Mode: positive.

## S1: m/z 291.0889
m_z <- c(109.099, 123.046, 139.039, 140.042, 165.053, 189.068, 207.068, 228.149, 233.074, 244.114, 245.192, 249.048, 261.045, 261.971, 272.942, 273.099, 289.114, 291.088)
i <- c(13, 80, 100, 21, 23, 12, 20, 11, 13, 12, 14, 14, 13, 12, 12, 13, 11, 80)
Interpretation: Ion C15H15O6+, likely [M+H]+ of C15H14O6; structure open. Some main peaks are unassigned, so the spectrum may be mixed. Retention 2.1 min.

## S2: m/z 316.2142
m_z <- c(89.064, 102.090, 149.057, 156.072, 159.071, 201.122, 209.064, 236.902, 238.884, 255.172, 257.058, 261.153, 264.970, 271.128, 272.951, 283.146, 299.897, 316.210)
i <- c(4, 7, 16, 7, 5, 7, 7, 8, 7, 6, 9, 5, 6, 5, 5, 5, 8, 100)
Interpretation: Ion formula probably C16H30NO5+. A better scan would help confirm this. Retention 2.2 min.

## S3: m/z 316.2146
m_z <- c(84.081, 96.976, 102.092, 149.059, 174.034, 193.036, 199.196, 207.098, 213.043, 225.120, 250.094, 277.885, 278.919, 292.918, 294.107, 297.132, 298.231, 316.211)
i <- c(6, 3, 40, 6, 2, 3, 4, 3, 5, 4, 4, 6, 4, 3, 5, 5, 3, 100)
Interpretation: Tentatively COC(=O)CCC(=O)OCCN1C(C)(C)CC(O)CC1(C)C (C16H29NO5, [M+H]+). A better scan would help confirm this. (p = 0.56). Retention 2.2 min.
Structure candidates for C16H29NO5 [M+H]+, most likely first: COC(=O)CCC(=O)OCCN1C(C)(C)CC(O)CC1(C)C (0.56); none of these (0.44)
Peak formulas, by exact mass: 84.081 C5H10N+; 102.092 C5H12NO+; 149.059 C9H9O2+; 316.211 C16H30NO5+ (precursor)

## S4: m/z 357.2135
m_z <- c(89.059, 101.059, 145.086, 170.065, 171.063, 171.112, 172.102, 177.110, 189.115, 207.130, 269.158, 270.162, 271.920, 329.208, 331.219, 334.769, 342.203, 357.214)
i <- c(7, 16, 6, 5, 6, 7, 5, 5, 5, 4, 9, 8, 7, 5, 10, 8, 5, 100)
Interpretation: Ion formula probably C15H33O9+. A better scan would help confirm this. Retention 2.2 min.

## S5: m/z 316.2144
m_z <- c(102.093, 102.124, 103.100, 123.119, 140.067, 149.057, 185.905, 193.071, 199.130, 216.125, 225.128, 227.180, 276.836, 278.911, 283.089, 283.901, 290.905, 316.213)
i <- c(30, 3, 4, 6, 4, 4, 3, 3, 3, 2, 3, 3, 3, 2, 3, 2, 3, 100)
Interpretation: Ion formula probably C16H30NO5+. A better scan would help confirm this. Retention 2.2 min.

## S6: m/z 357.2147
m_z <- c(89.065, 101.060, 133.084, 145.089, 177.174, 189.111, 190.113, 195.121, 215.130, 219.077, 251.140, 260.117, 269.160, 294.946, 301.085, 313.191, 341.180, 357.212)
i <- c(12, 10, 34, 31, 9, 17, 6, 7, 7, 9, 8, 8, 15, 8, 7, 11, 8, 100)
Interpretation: Ion formula probably C15H33O9+. A better scan would help confirm this. Retention 2.2 min.

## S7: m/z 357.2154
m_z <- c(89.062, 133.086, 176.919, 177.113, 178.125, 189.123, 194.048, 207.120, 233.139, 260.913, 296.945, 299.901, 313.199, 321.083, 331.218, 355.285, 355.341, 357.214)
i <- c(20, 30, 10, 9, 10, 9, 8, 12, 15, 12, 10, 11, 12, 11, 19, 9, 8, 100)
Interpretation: Ion formula probably C15H33O9+. A better scan would help confirm this. Retention 2.2 min.

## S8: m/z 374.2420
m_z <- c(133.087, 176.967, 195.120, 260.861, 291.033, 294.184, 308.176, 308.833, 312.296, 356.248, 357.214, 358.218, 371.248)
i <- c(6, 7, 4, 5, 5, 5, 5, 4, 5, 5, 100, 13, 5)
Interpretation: Ion formula probably C15H36NO9+. A better scan would help confirm this. (p = 0.71). Retention 2.3 min.
Structure candidates for C15H32O9 [M+NH4]+, most likely first: 1,3-bis[2-[2-(2-hydroxyethoxy)ethoxy]ethoxy]propan-2-ol, OCCOCCOCCOCC(O)COCCOCCOCCO (0.09); OCCOCCOCCOCCOCCOCCOCC(O)CO (0.03); none of these (0.88)
Peak formulas, by exact mass: 133.087 C6H13O3+; 357.214 C15H33O9+ loss of NH3

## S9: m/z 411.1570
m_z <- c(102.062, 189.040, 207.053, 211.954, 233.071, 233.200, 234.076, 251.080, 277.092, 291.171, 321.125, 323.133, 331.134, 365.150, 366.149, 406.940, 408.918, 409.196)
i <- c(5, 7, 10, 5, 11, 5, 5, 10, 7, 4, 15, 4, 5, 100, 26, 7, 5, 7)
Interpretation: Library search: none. Formula candidates: C19H27N2O6S+, score 0.15. Mass differences fit CH2O2 to 365.150. Retention 2.3 min.

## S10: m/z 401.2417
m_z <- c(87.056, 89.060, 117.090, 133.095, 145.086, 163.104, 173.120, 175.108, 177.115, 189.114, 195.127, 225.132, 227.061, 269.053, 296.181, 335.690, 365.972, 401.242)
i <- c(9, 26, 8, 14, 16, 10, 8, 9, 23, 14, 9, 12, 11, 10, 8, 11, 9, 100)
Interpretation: The ion is C17H37O10+. A better scan would help confirm this. Retention 2.4 min.

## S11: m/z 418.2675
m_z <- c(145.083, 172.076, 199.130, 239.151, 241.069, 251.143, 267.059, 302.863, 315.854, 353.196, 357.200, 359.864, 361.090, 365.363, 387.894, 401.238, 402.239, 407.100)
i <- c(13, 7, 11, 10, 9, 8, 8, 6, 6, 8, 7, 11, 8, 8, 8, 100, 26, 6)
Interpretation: Ion C17H40NO10+, likely [M+NH4]+ of C17H36O10; structure open. Likely class: Glycerolipids. A better scan would help confirm this. (p = 0.78). Retention 2.4 min.
Peak formulas, by exact mass: 172.076 C11H10NO+; 239.151 C10H23O6+; 401.238 C17H37O10+ loss of NH3

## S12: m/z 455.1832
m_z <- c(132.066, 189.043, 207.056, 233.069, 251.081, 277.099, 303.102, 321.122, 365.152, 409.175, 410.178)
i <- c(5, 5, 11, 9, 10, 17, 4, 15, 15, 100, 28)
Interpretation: Reads as metal adduct ion. (p = 0.50). Retention 2.5 min.

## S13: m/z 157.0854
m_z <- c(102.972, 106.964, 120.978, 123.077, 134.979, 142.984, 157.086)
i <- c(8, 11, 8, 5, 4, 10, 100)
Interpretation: Reads as inorganic or metal-containing ion. A better scan would help confirm this. (p = 0.78). Retention 2.5 min.

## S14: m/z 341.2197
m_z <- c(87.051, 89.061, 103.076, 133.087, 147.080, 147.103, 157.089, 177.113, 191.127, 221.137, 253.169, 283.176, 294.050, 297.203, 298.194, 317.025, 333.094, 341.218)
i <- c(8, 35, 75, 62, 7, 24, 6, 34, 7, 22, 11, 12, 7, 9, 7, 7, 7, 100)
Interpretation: Ion formula probably C15H33O8+. (p = 0.67). Retention 2.6 min.
Structure candidates for C15H32O8 [M+H]+, most likely first: COCCOCCOCCOCCOCCOCCOCCO (0.45); none of these (0.55)
Peak formulas, by exact mass: 89.061 C4H9O2+; 103.076 C5H11O2+; 133.087 C6H13O3+; 147.080 C10H11O+; 147.103 C7H15O3+; 177.113 C8H17O4+; 191.127 C9H19O4+; 221.137 C10H21O5+; 283.176 C12H27O7+ loss of C3H6O

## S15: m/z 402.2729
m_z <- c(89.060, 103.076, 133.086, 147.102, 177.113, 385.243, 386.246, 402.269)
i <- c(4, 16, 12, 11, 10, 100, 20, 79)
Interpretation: Tentatively COCCOCCOCCOCCOCCOCCOCCOCCO (C17H36O9, [M+NH4]+). (p = 0.53). Retention 2.8 min.
Structure candidates for C17H36O9 [M+NH4]+, most likely first: COCCOCCOCCOCCOCCOCCOCCOCCO (0.53); none of these (0.47)
Peak formulas, by exact mass: 89.060 C4H9O2+; 103.076 C5H11O2+; 133.086 C6H13O3+; 147.102 C7H15O3+; 177.113 C8H17O4+; 385.243 C17H37O9+ loss of NH3; 402.269 C17H40NO9+ (precursor)

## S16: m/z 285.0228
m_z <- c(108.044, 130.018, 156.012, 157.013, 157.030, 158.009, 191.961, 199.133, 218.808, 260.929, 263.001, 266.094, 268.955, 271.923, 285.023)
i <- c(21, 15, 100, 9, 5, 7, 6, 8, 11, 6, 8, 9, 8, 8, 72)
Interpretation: Tentatively Sulfaclozine, Nc1ccc(S(=O)(=O)Nc2cncc(Cl)n2)cc1 (C10H9ClN4O2S, [M+H]+). A better scan would help confirm this. (p = 0.54). Retention 2.8 min.
Structure candidates for C10H9ClN4O2S [M+H]+, most likely first: Sulfaclozine, Nc1ccc(S(=O)(=O)Nc2cncc(Cl)n2)cc1 (0.54); Sulfachloropyridazine, Nc1ccc(S(=O)(=O)Nc2ccc(Cl)nn2)cc1 (0.32); none of these (0.14)
Peak formulas, by exact mass: 108.044 C6H6NO+; 130.018 C4H5ClN3+; 156.012 C6H6NO2S+; 285.023 C10H10ClN4O2S+ (precursor)

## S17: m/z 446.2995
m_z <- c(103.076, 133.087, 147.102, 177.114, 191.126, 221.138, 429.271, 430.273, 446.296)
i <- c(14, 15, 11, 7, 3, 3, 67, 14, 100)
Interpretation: Tentatively nonaethylene glycol monomethyl ether, COCCOCCOCCOCCOCCOCCOCCOCCOCCO (C19H40O10, [M+NH4]+). (p = 0.51). Retention 2.9 min.
Structure candidates for C19H40O10 [M+NH4]+, most likely first: nonaethylene glycol monomethyl ether, COCCOCCOCCOCCOCCOCCOCCOCCOCCO (0.51); CC(CO)OCCOCCOCCOCCOCCOCCOCCOCCO (in silico) (0.03); none of these (0.46)
Peak formulas, by exact mass: 103.076 C5H11O2+; 133.087 C6H13O3+; 147.102 C7H15O3+; 177.114 C8H17O4+; 191.126 C9H19O4+; 221.138 C10H21O5+; 429.271 C19H41O10+ loss of NH3; 446.296 C19H44NO10+ (precursor)

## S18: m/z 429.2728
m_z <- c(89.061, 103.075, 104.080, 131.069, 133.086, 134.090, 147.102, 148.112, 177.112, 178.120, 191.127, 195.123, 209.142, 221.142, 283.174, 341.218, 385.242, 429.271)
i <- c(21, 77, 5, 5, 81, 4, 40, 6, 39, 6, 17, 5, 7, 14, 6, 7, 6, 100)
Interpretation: Tentatively nonaethylene glycol monomethyl ether, COCCOCCOCCOCCOCCOCCOCCOCCOCCO (C19H40O10, [M+H]+). (p = 0.52). Retention 2.9 min.
Structure candidates for C19H40O10 [M+H]+, most likely first: nonaethylene glycol monomethyl ether, COCCOCCOCCOCCOCCOCCOCCOCCOCCO (0.52); none of these (0.48)
Peak formulas, by exact mass: 89.061 C4H9O2+; 103.075 C5H11O2+; 131.069 C6H11O3+; 133.086 C6H13O3+; 147.102 C7H15O3+; 177.112 C8H17O4+; 191.127 C9H19O4+; 195.123 C8H19O5+; 283.174 C12H27O7+; 341.218 C15H33O8+ loss of C4H8O2; 385.242 C17H37O9+ loss of C2H4O; 429.271 C19H41O10+ (precursor)

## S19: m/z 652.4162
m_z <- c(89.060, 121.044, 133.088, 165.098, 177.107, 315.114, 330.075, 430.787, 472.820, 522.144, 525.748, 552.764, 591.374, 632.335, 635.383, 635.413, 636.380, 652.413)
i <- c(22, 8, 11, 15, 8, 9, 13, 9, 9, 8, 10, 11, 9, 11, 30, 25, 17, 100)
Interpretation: The ion is C28H62NO15+. A better scan would help confirm this. Retention 3.1 min.

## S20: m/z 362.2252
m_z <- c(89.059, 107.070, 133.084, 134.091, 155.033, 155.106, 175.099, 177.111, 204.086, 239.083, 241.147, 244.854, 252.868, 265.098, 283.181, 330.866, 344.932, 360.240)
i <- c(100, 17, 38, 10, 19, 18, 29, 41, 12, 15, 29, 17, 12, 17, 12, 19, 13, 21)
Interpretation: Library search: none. Formula: undetermined. By mass alone: 107.070 C4H11O3+, 89.059 C4H9O2+. Often a marker: 89.059 (polyethylene glycol unit); isomers are possible. Retention 3.2 min.

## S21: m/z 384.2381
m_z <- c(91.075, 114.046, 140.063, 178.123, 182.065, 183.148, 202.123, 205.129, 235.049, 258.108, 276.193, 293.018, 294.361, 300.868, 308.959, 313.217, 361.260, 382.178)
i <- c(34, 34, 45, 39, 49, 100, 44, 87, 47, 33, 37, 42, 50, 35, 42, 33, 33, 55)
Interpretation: Ion formula probably C18H35NNaO6+. This ion alone may not settle the call. Some main peaks are unassigned, so the spectrum may be mixed. Retention 3.2 min.

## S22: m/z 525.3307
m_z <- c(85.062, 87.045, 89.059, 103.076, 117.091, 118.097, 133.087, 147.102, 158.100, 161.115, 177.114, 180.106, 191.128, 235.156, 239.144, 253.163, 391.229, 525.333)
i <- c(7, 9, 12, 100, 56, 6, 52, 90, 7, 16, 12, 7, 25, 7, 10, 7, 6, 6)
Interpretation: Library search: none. Formula: undetermined. By mass alone: 89.059 C4H9O2+, 87.045 C4H7O2+. Retention 4.5 min.

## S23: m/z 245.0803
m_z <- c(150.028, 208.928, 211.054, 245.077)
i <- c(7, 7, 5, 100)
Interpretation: The ion is C12H14NaO4+. This ion alone may not settle the call. Retention 4.7 min.

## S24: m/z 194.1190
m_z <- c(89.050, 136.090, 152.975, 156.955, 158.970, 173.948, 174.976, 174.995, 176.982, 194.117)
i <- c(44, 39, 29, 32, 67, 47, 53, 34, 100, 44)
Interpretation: Reads as inorganic or metal-containing ion. A better scan would help confirm this. (p = 0.78). Retention 5.0 min.

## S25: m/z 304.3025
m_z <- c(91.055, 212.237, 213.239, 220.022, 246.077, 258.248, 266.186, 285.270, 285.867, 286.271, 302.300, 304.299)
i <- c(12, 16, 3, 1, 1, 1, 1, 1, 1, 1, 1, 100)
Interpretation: [M]+ of C21H38N; a weak lead is Benzododecinium, CCCCCCCCCCCC[N+](C)(C)Cc1ccccc1 or something close to it. A better scan would help confirm this. (p = 0.57). Retention 5.7 min.
Structure candidates for C21H38N [M]+, most likely first: Benzododecinium, CCCCCCCCCCCC[N+](C)(C)Cc1ccccc1 (0.57); benzyl-decyl-diethylazanium, CCCCCCCCCC[N+](CC)(CC)Cc1ccccc1 (0.09); none of these (0.34)
Peak formulas, by exact mass: 91.055 C7H7+; 212.237 C14H30N+ loss of C7H8; 304.299 C21H38N+ (precursor)

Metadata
Organism: Homo sapiens
Mass spectrometer: maXis
Sample: clinical group: healthy; extract: ethanol-water 1:1; method: C18 reverse phase, ESI positive, maXis; material: facial skin swab
Data set: Shiseido skin samples
